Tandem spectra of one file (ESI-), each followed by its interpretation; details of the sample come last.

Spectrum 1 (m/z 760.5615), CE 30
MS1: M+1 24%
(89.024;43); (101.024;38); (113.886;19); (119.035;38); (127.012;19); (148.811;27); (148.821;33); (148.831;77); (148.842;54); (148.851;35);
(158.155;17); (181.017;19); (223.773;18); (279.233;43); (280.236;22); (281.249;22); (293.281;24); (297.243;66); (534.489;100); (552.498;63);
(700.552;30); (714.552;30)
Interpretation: Formula: undetermined. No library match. Eluted at 10.6 min.

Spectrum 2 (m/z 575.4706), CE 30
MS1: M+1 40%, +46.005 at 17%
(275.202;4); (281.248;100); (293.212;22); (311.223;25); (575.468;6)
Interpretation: Ion formula probably C36H63O5-. Eluted at 10.5 min.
Fragment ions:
  275.202 C18H27O2-
  281.248 C18H33O2-
  293.212 C18H29O3-
  311.223 C18H31O4-
  575.468 C36H63O5- (precursor)

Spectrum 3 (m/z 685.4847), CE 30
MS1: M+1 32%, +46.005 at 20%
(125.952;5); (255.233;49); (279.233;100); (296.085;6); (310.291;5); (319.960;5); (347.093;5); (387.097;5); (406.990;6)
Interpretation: Tentatively CCCCCC=CCC=CCCCCCCCC(=O)OC(COC(=O)CCCCCCCCCCCCCCC)COP(=O)(O)OC or a related isomer (C38H71O8P, [M-H]-). Eluted at 10.6 min.
Structure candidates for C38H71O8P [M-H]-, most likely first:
  CCCCCC=CCC=CCCCCCCCC(=O)OC(COC(=O)CCCCCCCCCCCCCCC)COP(=O)(O)OC (55%)
  something else (45%)
Fragment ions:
  255.233 C16H31O2-
  279.233 C18H31O2-

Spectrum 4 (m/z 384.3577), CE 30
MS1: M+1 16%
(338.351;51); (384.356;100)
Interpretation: The ion is C24H47O3-. What was isolated is the M+1 isotope of that ion. Eluted at 10.6 min.

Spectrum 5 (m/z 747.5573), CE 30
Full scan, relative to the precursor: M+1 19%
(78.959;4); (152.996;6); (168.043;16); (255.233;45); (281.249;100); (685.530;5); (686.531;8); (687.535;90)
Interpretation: Likely the lipid SM 34:2;O2 (C39H77N2O6P, [M+HCOO]-). What was isolated is the M+2 isotope of that ion. Eluted at 10.6 min.

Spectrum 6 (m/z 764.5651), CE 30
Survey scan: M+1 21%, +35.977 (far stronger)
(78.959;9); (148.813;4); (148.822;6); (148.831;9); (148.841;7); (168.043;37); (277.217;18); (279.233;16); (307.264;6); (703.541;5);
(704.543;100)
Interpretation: Likely the lipid SM 34:1;O3 (C39H79N2O7P, [M+HCOO]-). What was isolated is the M+1 isotope of that ion. Eluted at 10.5 min.

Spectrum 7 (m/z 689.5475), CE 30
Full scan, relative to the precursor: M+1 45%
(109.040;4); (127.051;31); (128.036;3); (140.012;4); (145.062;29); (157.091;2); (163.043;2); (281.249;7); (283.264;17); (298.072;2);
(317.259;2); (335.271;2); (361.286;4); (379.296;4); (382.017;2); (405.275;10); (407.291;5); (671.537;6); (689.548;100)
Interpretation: Ion formula probably C41H73N2O6-. Eluted at 10.5 min.
Fragment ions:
  109.040 C5H5N2O-
  127.051 C5H7N2O2-
  128.036 C5H6NO3-
  140.012 C6H4O4-•
  145.062 C5H9N2O3-
  281.249 C18H33O2-
  283.264 C18H35O2-
  317.259 C20H33N2O-
  335.271 C20H35N2O2-
  361.286 C22H37N2O2-
  379.296 C22H39N2O3-
  405.275 C23H37N2O4-
  407.291 C23H39N2O4-
  671.537 C41H71N2O5- (H2O lost)
  689.548 C41H73N2O6- (precursor)

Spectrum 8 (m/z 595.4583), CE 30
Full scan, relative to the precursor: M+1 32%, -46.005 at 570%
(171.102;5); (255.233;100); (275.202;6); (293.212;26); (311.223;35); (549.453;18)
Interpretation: Ion formula probably C35H63O7-. Eluted at 10.5 min.
Fragment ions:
  171.102 C9H15O3-
  255.233 C16H31O2-
  275.202 C18H27O2-
  293.212 C18H29O3-
  311.223 C18H31O4-
  549.453 C34H61O5- (CH2O2 lost)

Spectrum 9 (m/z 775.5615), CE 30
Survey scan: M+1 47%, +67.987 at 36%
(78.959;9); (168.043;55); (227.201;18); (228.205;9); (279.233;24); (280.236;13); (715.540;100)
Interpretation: Likely the lipid SM 35:2;O3 (C40H79N2O7P, [M+HCOO]-). Eluted at 10.6 min.
Fragment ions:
  78.959 O3P-
  168.043 C4H11NO4P-
  227.201 C14H27O2-
  279.233 C18H31O2-
  715.540 C39H76N2O7P- (C2H4O2 lost)

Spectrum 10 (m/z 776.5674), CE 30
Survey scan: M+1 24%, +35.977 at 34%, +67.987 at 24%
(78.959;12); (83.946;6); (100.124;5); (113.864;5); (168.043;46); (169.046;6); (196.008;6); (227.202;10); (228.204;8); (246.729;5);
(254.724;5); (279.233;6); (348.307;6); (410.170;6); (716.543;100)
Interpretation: Likely the lipid SM 35:2;O3 (C40H79N2O7P, [M+HCOO]-). What was isolated is the M+1 isotope of that ion. Eluted at 10.6 min.

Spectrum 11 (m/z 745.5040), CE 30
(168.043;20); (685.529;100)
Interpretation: Ion formula probably C40H74O10P-. Another ion of the same compound would help confirm this. The spectrum may be mixed. Eluted at 10.6 min.

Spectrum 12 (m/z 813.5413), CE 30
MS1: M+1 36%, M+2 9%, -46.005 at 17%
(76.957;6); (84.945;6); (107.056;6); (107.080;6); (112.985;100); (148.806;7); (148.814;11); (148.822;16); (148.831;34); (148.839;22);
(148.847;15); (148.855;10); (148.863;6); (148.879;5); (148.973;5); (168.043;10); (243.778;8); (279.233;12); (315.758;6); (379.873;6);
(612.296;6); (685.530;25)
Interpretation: Ion formula probably C41H79N2NaO10P-. Another ion of the same compound would help confirm this. Eluted at 10.7 min.
Fragment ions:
  112.985 C2H2NaO4-
  148.973 C3HO7-
  279.233 C18H31O2-

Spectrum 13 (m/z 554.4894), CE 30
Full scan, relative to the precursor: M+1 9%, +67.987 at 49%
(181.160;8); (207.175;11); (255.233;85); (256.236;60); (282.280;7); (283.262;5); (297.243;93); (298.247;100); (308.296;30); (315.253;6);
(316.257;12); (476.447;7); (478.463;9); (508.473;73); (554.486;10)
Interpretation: The ion is C34H65O5-. What was isolated is the M+1 isotope of that ion. Eluted at 10.7 min.

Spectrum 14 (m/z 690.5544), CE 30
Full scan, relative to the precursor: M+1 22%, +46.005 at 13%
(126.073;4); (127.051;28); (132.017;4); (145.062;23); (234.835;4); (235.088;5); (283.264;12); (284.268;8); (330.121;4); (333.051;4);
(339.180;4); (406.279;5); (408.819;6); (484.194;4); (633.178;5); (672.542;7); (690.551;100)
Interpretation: Ion C41H73N2O6-, likely [M-H]- of C41H74N2O6; structure open. What was isolated is the M+1 isotope of that ion. Eluted at 10.6 min.

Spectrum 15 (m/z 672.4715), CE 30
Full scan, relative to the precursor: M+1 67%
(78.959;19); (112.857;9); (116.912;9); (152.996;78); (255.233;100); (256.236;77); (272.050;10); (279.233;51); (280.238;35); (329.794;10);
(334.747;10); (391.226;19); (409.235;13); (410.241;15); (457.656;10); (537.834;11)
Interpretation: Tentatively the lipid PA 34:2 (C37H69O8P, [M-H]-). What was isolated is the M+1 isotope of that ion. Eluted at 10.6 min.

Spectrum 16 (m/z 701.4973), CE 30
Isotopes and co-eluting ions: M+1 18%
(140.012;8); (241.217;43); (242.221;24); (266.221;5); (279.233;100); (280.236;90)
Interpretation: Ion formula probably C38H71NO8P-. Eluted at 10.5 min.

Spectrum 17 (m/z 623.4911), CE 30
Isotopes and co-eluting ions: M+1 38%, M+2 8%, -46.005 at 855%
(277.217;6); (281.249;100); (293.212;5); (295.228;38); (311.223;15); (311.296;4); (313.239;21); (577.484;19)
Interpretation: Ion formula probably C37H67O7-. Eluted at 10.7 min.
Fragment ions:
  277.217 C18H29O2-
  281.249 C18H33O2-
  293.212 C18H29O3-
  295.228 C18H31O3-
  311.223 C18H31O4-
  311.296 C20H39O2-
  313.239 C18H33O4-
  577.484 C36H65O5- (CH2O2 lost)

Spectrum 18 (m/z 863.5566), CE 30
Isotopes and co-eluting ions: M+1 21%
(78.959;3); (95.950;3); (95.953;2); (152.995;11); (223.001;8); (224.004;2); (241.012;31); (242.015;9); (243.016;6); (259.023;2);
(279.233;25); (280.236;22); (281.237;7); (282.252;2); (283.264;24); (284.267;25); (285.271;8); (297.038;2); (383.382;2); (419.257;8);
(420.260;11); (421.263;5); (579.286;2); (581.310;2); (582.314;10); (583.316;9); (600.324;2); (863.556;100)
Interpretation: Likely the lipid PI 36:2 (C45H83O13P, [M-H]-). What was isolated is the M+2 isotope of that ion. Eluted at 10.6 min.

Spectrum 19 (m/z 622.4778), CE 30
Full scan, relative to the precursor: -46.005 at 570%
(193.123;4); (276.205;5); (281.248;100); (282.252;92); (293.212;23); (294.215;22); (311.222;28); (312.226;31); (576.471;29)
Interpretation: Ion formula probably C37H65O7-. What was isolated is the M+1 isotope of that ion. Eluted at 10.6 min.

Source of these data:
Source: Helicoverpa armigera
Acquired on: Thermo Fusion Tribrid Orbitrap
Study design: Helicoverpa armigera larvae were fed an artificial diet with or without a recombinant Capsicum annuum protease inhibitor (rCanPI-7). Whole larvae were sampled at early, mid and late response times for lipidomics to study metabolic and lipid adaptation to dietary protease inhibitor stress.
Time: early response (0.5-6 h)
Method: negative mode
Treatment: artificial diet (control)
Material: whole larvae
Medium: artificial diet
Dataset: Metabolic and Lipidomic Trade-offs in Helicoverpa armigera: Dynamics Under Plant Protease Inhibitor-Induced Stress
